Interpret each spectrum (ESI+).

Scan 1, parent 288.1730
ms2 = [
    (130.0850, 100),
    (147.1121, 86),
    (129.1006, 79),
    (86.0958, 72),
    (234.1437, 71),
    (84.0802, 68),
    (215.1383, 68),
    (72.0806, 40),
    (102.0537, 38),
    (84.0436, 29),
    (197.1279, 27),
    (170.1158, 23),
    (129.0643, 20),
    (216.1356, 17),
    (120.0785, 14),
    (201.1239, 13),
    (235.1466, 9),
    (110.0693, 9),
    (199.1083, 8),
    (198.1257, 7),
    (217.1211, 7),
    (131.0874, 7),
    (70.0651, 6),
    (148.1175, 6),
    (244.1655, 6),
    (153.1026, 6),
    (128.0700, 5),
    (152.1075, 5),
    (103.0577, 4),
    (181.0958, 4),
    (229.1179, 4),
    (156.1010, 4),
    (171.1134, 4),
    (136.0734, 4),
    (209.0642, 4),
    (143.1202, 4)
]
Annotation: Small ions: 102.0537 C4H8NO2+, 86.0958 C5H12N+, 84.0802 C5H10N+, 84.0436 C4H6NO+, 72.0806 C4H10N+, 70.0651 C4H8N+. Possible markers: 86.0958 (leucine or isoleucine immonium), 84.0802 (lysine or pipecolate immonium), 84.0436 (glutamate or glutamine fragment). Ranked ion formulas (unconfirmed): C13H26N3O2S+ (score 0.08, explains 74%). Elutes at 38 s.

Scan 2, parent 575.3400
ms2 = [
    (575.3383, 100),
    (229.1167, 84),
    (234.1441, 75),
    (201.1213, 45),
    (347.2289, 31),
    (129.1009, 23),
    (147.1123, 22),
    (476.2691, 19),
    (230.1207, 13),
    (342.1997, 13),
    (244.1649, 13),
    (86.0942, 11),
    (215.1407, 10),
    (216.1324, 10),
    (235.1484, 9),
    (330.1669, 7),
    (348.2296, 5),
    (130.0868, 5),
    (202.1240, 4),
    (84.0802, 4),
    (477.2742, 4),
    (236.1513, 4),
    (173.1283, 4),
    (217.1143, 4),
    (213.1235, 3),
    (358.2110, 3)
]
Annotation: Ion C25H47N6O9+, likely [M+H]+ of C25H46N6O9; structure open. Class: Carboxylic acids and derivatives. Elutes at 39 s.
Possible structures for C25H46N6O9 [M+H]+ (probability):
  13% CCC(C)C(NC(=O)C(CCC(=O)O)NC(=O)C(N)C(C)C)C(=O)NC(CO)C(=O)NC(CCCCN)C(=O)O (in silico)
  87% none of these
Annotated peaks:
  m/z 575.3383 C25H47N6O9+ precursor
  m/z 476.2691 C20H38N5O8+
  m/z 342.1997 C16H28N3O5+
  m/z 234.1441 C9H20N3O4+
  m/z 216.1324 C9H18N3O3+
  m/z 215.1407 C15H19O+
  m/z 201.1213 C9H17N2O3+
  m/z 173.1283 C8H17N2O2+
  m/z 147.1123 C6H15N2O2+
  m/z 129.1009 C6H13N2O+
  m/z 84.0802 C5H10N+

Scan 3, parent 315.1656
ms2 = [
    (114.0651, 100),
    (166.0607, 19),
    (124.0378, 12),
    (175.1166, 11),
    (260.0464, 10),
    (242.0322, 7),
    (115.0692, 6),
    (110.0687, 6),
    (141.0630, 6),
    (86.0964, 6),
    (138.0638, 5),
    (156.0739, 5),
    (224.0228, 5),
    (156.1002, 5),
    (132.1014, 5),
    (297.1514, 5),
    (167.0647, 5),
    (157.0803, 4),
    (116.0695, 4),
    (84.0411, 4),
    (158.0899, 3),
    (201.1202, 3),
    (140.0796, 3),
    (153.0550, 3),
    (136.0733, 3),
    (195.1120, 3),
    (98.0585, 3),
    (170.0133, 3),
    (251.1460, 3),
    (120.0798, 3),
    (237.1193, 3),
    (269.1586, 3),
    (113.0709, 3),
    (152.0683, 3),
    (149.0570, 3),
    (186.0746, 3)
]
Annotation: Small ions: 86.0964 C5H12N+. Ranked ion formulas (unconfirmed): C13H23N4O5+ (score 0.33, explains 66%). Elutes at 42 s.

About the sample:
Sample origin: Mus musculus
Mass spectrometer: maXis
Study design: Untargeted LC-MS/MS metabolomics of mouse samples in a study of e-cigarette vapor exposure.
Sample metadata: extract: methanol; method: C18 reversed-phase UHPLC, positive mode, maXis Impact
Dataset: SEED - - E-cig
Keywords: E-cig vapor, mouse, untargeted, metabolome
